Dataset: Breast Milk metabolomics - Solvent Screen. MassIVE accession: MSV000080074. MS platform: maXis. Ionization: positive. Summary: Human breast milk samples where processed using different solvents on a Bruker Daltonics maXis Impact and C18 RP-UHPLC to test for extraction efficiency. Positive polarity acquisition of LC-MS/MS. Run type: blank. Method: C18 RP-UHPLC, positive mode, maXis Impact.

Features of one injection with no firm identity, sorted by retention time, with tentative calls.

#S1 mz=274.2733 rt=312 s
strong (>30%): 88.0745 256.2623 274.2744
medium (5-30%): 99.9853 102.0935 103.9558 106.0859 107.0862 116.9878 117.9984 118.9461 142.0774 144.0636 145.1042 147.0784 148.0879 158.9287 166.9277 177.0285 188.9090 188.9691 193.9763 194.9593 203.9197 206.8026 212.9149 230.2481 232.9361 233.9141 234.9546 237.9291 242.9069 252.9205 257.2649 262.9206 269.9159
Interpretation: Tentative composition C16H36NO2+.

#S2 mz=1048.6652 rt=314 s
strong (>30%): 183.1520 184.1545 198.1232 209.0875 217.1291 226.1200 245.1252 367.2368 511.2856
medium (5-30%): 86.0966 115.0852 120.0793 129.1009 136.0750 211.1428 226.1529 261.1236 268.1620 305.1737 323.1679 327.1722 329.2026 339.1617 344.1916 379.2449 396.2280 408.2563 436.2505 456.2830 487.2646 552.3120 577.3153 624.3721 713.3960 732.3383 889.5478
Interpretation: No formula scored well. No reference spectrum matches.

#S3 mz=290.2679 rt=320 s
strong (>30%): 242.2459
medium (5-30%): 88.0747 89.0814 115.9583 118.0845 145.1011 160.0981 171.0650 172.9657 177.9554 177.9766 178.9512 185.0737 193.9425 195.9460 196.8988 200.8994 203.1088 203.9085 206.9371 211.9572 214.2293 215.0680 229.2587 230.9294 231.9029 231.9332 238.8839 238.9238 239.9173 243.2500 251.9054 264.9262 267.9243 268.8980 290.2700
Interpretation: Tentative composition C16H36NO3+. Some main peaks are unassigned, so the spectrum may be mixed.
